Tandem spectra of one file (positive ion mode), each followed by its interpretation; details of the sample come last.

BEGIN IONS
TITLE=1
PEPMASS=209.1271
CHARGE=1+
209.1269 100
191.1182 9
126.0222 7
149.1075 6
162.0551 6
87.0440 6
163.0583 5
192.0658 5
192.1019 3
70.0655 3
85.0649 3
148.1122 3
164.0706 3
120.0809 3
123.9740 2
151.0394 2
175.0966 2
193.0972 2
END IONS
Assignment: Precursor loses NH3 to 192.1019, C2H7N to 164.0706. By mass alone: 149.1075 C9H13N2+, 148.1122 C10H14N+, 120.0809 C8H10N+, 87.0440 C4H7O2+, 85.0649 C5H9O+, 70.0655 C4H8N+. Possible markers: 120.0809 (phenylalanine immonium), 70.0655 (proline immonium). No formula scored well. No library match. RT 0.8 min.

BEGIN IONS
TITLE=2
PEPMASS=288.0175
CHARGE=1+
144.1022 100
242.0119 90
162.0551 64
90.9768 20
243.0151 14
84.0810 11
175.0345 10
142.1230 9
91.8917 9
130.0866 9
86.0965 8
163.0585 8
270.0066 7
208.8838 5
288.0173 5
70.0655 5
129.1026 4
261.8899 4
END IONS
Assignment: C10H10NO7S+; most likely C10H9NO7S as [M+H]+. No structure assigned. (p = 0.93). RT 1.4 min.
Ranked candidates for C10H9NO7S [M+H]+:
O=C(O)CC1C(=O)Nc2ccc(OS(=O)(=O)O)cc21 (in silico) (0.11)
none of these (0.89)
Assigned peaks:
162.0551 C9H8NO2+
242.0119 C9H8NO5S+ (CH2O2 lost)
270.0066 C10H8NO6S+ (H2O lost)
288.0173 C10H10NO7S+ precursor

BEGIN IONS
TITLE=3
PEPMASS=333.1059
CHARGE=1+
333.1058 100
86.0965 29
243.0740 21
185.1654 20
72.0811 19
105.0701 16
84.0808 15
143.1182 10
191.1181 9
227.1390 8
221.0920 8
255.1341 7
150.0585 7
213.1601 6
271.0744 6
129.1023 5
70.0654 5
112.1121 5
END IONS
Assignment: By mass alone: 143.1182 C7H15N2O+, 129.1023 C6H13N2O+, 112.1121 C7H14N+, 105.0701 C8H9+, 86.0965 C5H12N+, 84.0808 C5H10N+, 72.0811 C4H10N+, 70.0654 C4H8N+. Possible markers: 86.0965 (leucine or isoleucine immonium), 84.0808 (lysine or pipecolate immonium), 70.0654 (proline immonium). No formula scored well. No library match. RT 0.9 min.

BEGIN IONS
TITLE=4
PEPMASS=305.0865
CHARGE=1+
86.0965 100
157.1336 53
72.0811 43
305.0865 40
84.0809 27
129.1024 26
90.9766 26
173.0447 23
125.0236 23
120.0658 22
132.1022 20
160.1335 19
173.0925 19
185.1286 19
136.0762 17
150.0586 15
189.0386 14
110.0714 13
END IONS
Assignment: Precursor loses C5H8O4 to 173.0447, C6H12O6 to 125.0236. By mass alone: 173.0925 C7H13N2O3+, 173.0447 C7H9O5+, 125.0236 C6H5O3+, 120.0658 C4H10NO3+, 110.0714 C5H8N3+, 86.0965 C5H12N+, 84.0809 C5H10N+, 72.0811 C4H10N+. Possible markers: 86.0965 (leucine or isoleucine immonium), 84.0809 (lysine or pipecolate immonium). No formula scored well. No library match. RT 1.0 min.

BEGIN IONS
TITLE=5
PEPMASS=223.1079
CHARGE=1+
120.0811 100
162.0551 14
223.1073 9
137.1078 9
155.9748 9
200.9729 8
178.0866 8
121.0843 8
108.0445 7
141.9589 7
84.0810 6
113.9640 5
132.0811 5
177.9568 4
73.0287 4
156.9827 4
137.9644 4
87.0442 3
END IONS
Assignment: C11H15N2O3+; most likely C11H14N2O3 as [M+H]+. No structure assigned. (p = 0.90). RT 0.7 min.
Ranked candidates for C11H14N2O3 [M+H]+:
Glycyl-phenylalanine, NCC(=O)NC(Cc1ccccc1)C(=O)O (0.10)
none of these (0.90)
Assigned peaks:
73.0287 C3H5O2+
84.0810 C5H10N+
108.0445 C6H6NO+
120.0811 C8H10N+
132.0811 C9H10N+ (C2H5NO3 lost)
137.1078 C8H13N2+ (C3H2O3 lost)
162.0551 C9H8NO2+ (C2H7NO lost)
178.0866 C10H12NO2+ (CH3NO lost)
223.1073 C11H15N2O3+ precursor

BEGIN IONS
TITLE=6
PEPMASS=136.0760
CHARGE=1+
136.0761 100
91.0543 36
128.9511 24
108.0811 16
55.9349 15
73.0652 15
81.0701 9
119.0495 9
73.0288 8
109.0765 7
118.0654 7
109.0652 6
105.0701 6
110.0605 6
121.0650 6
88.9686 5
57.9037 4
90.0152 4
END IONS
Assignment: Composition C8H10NO+; not identified further. RT 0.9 min.

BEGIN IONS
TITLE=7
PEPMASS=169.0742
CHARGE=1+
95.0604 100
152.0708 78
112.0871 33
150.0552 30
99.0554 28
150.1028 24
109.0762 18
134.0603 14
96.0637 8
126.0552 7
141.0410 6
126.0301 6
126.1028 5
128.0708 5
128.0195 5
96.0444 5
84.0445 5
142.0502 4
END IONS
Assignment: By mass alone: 152.0708 C8H10NO2+, 126.0552 C6H8NO2+, 95.0604 C5H7N2+. No formula scored well. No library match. RT 0.3 min.

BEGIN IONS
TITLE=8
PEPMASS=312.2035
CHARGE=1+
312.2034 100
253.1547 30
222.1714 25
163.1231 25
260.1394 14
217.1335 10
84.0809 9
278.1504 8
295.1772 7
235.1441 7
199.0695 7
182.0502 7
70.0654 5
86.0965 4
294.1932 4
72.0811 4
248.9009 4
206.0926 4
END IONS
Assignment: Precursor loses NH3 to 295.1772, H2O to 294.1932. Tentative formulas, best first: C14H26N5O3+ (66% of fragment height). If right, neutral C14H25N5O3, [M+H]+. If C14H26N5O3+: assigned ions: 295.1772 C14H23N4O3+, 294.1932 C14H24N5O2+, 253.1547 C13H21N2O3+, 235.1441 C13H19N2O2+, 222.1714 C11H20N5+, 217.1335 C13H17N2O+, 163.1231 C10H15N2+, 86.0965 C5H12N+, 84.0809 C5H10N+, 72.0811 C4H10N+, 70.0654 C4H8N+. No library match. RT 0.8 min.

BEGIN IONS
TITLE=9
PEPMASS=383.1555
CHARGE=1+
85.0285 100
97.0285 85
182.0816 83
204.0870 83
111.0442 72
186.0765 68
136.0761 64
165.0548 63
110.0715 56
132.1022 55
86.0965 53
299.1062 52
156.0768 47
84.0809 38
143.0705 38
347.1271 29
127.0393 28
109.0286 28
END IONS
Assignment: By mass alone: 156.0768 C6H10N3O2+, 143.0705 C7H11O3+, 136.0761 C8H10NO+, 132.1022 C6H14NO2+, 127.0393 C6H7O3+, 111.0442 C6H7O2+, 110.0715 C5H8N3+, 109.0286 C6H5O2+, 97.0285 C5H5O2+, 86.0965 C5H12N+, 85.0285 C4H5O2+, 84.0809 C5H10N+. Possible markers: 136.0761 (tyrosine immonium), 110.0715 (histidine immonium), 86.0965 (leucine or isoleucine immonium). No formula scored well. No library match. RT 0.3 min.

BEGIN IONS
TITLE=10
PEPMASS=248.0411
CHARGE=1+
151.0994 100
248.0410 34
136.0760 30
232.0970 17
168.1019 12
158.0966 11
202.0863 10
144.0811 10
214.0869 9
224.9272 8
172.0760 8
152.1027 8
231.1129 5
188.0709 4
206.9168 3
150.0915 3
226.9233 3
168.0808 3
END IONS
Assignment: No formula scored well. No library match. RT 1.3 min.

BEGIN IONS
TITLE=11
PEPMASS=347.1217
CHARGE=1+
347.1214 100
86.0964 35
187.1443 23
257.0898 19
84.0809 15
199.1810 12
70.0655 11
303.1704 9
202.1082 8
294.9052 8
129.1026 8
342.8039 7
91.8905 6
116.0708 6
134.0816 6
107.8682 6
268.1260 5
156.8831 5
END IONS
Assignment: By mass alone: 134.0816 C5H12NO3+, 129.1026 C6H13N2O+, 116.0708 C5H10NO2+, 86.0964 C5H12N+, 84.0809 C5H10N+, 70.0655 C4H8N+. Possible markers: 86.0964 (leucine or isoleucine immonium), 84.0809 (lysine or pipecolate immonium), 70.0655 (proline immonium). Tentative formulas, best first: C12H24KN2O7+ (63% of fragment height). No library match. RT 1.8 min.

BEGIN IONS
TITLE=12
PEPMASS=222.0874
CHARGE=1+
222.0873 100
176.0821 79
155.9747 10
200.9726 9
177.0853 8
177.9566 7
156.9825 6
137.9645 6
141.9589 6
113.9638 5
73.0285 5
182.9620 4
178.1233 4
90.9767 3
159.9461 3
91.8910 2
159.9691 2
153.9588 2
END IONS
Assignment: C10H12N3O3+; most likely C10H11N3O3 as [M+H]+. No structure assigned. (p = 0.77). RT 1.7 min.
Assigned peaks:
73.0285 C3H5O2+
176.0821 C9H10N3O+ (CH2O2 lost)
222.0873 C10H12N3O3+ precursor

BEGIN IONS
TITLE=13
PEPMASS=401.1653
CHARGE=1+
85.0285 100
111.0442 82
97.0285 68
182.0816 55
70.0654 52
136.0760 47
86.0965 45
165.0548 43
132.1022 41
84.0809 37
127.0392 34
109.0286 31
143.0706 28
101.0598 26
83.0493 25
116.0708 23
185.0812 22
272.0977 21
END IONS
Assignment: By mass alone: 143.0706 C7H11O3+, 136.0760 C8H10NO+, 132.1022 C6H14NO2+, 127.0392 C6H7O3+, 116.0708 C5H10NO2+, 111.0442 C6H7O2+, 109.0286 C6H5O2+, 101.0598 C5H9O2+, 97.0285 C5H5O2+, 86.0965 C5H12N+, 85.0285 C4H5O2+, 84.0809 C5H10N+, 83.0493 C5H7O+, 70.0654 C4H8N+. Possible markers: 136.0760 (tyrosine immonium), 86.0965 (leucine or isoleucine immonium), 84.0809 (lysine or pipecolate immonium). No formula scored well. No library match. RT 0.3 min.

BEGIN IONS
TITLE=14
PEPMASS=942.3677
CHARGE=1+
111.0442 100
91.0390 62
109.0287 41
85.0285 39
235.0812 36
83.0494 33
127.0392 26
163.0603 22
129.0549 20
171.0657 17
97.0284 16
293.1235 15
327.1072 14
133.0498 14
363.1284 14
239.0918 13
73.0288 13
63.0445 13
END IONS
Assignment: By mass alone: 171.0657 C8H11O4+, 163.0603 C6H11O5+, 133.0498 C5H9O4+, 129.0549 C6H9O3+, 127.0392 C6H7O3+, 111.0442 C6H7O2+, 109.0287 C6H5O2+, 97.0284 C5H5O2+, 91.0390 C3H7O3+, 85.0285 C4H5O2+, 83.0494 C5H7O+, 73.0288 C3H5O2+, 63.0445 C2H7O2+. Possible markers: 163.0603 (hexose oxonium). No formula scored well. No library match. RT 1.5 min.

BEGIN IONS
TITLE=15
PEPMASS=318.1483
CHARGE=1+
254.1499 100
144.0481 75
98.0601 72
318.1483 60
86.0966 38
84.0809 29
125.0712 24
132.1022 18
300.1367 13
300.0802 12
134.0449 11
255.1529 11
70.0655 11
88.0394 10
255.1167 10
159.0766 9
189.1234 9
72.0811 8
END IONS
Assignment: Tentative formulas, best first: C13H24N3O4S+ (92% of fragment height). If right, neutral C13H23N3O4S, [M+H]+. If C13H24N3O4S+: fragments: 255.1167 C12H19N2O2S+, 254.1499 C12H20N3O3+, 189.1234 C8H17N2O3+, 159.0766 C6H11N2O3+, 144.0481 C6H10NOS+, 134.0449 C4H8NO4+, 132.1022 C6H14NO2+, 125.0712 C6H9N2O+, 98.0601 C5H8NO+, 88.0394 C3H6NO2+, 86.0966 C5H12N+, 84.0809 C5H10N+, 72.0811 C4H10N+, 70.0655 C4H8N+. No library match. RT 1.1 min.

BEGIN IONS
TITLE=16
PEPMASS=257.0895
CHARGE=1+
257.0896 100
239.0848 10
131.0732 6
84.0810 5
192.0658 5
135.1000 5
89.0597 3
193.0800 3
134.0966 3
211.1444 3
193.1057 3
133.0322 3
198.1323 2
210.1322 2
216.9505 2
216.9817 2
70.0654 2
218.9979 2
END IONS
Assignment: Composition C12H14N2NaO3+; not identified further. This ion alone may not settle the call. RT 1.1 min.

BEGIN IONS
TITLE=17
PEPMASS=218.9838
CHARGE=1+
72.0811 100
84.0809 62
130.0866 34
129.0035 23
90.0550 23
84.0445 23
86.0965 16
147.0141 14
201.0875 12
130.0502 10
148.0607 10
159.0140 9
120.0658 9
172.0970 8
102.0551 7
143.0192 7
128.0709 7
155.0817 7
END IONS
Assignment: No formula scored well. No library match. RT 0.2 min.

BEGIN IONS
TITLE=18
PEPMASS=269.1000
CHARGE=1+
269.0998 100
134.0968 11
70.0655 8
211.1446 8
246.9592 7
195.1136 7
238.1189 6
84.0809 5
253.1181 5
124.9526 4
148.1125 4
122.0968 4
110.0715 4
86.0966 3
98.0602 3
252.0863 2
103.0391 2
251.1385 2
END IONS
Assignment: By mass alone: 148.1125 C10H14N+, 134.0968 C9H12N+, 122.0968 C8H12N+, 110.0715 C5H8N3+, 103.0391 C4H7O3+, 98.0602 C5H8NO+, 86.0966 C5H12N+, 84.0809 C5H10N+, 70.0655 C4H8N+. Possible markers: 110.0715 (histidine immonium), 86.0966 (leucine or isoleucine immonium), 84.0809 (lysine or pipecolate immonium). No formula scored well. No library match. RT 0.9 min.

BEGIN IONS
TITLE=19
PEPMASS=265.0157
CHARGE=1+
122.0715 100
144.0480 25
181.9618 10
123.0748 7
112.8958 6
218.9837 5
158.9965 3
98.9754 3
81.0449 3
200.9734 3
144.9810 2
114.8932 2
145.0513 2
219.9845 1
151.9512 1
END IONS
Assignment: Reads as inorganic or metal-containing ion. A better scan would help confirm this. (p = 0.78). RT 0.2 min.

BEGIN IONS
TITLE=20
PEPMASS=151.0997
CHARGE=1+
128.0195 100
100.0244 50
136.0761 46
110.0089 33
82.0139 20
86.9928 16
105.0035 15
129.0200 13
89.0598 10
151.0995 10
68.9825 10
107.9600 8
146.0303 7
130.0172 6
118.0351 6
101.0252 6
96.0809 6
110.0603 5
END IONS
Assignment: By mass alone: 136.0761 C8H10NO+, 110.0603 C6H8NO+, 96.0809 C6H10N+. Possible markers: 136.0761 (tyrosine immonium). No formula scored well. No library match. RT 0.9 min.

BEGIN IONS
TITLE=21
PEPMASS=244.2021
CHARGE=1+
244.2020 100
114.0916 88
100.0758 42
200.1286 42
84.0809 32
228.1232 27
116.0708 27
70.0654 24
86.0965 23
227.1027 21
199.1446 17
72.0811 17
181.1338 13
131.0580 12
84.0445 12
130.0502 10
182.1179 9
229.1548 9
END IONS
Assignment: Composition C12H26N3O2+; not identified further. A better scan would help confirm this. (p = 0.98). RT 0.4 min.
Assigned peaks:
70.0654 C4H8N+
72.0811 C4H10N+
84.0445 C4H6NO+
84.0809 C5H10N+
86.0965 C5H12N+
100.0758 C5H10NO+
114.0916 C6H12NO+
116.0708 C5H10NO2+
181.1338 C10H17N2O+ (C2H9NO lost)
199.1446 C10H19N2O2+ (C2H7N lost)
244.2020 C12H26N3O2+ precursor

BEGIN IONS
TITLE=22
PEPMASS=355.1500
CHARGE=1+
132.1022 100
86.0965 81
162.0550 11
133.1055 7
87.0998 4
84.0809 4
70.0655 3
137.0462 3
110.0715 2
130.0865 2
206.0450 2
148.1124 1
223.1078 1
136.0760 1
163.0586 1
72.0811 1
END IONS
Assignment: Tentative composition C16H23N2O7+. (p = 0.52). RT 0.4 min.
Assigned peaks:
84.0809 C5H10N+
86.0965 C5H12N+
132.1022 C6H14NO2+
162.0550 C9H8NO2+

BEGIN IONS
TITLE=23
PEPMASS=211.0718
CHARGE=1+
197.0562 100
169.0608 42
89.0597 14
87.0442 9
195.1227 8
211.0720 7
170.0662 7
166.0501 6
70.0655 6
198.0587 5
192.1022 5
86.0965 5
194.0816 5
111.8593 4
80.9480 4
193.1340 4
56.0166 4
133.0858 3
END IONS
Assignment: C9H11N2O4+; most likely C9H10N2O4 as [M+H]+. No structure assigned. (p = 0.89). RT 1.2 min.
Assigned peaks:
70.0655 C4H8N+
87.0442 C4H7O2+
166.0501 C8H8NO3+ (CH3NO lost)
169.0608 C7H9N2O3+ (C2H2O lost)
197.0562 C8H9N2O4+ (CH2 lost)
211.0720 C9H11N2O4+ precursor

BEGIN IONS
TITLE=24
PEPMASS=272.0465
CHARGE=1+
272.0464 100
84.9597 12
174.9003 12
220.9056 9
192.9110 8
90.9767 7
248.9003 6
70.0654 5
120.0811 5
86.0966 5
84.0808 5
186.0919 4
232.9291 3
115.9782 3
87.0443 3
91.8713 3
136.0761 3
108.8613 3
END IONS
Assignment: Composition C11H11N3NaO2S+; not identified further. This ion alone may not settle the call. RT 1.8 min.

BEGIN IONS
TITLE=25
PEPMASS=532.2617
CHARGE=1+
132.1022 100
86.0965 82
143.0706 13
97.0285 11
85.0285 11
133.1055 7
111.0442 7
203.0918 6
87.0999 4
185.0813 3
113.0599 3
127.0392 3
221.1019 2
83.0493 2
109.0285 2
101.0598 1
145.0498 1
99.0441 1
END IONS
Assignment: By mass alone: 143.0706 C7H11O3+, 132.1022 C6H14NO2+, 111.0442 C6H7O2+, 97.0285 C5H5O2+, 86.0965 C5H12N+, 85.0285 C4H5O2+. Possible markers: 86.0965 (leucine or isoleucine immonium). Tentative formulas, best first: C21H42NO14+ (89% of fragment height). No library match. RT 0.4 min.

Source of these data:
Organism: Homo sapiens
Mass spectrometer: Q Exactive
Preparation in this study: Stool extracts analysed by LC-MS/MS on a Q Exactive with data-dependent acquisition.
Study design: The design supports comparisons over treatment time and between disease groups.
Run details: time: week 6; material: feces; clinical group: Crohn's disease
Data set: Untargeted Metabolomics Samples UCSD
Accession: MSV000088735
